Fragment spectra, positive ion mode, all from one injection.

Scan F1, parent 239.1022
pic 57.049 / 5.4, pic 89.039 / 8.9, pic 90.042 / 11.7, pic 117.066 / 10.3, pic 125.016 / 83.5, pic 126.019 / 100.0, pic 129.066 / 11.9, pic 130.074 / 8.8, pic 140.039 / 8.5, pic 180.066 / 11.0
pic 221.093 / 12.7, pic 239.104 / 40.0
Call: Composition C13H17ClNO+; not identified further. What was isolated is the M+1 isotope of that ion. RT 1282 s. Collision energy 53.

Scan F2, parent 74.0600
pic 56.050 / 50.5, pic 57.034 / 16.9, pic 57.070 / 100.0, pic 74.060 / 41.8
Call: Likely formula C3H7NO ([M+H]+, ion C3H8NO+). The spectrum may be mixed. RT 1282 s. Collision energy 53.

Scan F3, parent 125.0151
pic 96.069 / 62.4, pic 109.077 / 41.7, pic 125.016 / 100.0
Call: Tentative composition C7H6Cl+. This scan alone may not settle the call. RT 1282 s. Collision energy 53.

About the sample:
Sample origin: Rattus norvegicus
Acquired on: Thermo Q Exactive Orbitrap
Preparation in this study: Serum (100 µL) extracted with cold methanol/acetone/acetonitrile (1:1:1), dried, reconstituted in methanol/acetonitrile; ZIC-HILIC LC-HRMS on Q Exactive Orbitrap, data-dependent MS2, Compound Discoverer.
Treatment: fluoxetine
Time: 3 weeks treatment
Dose: 15 mg/kg/day
Health: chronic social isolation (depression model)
Material: serum
Study: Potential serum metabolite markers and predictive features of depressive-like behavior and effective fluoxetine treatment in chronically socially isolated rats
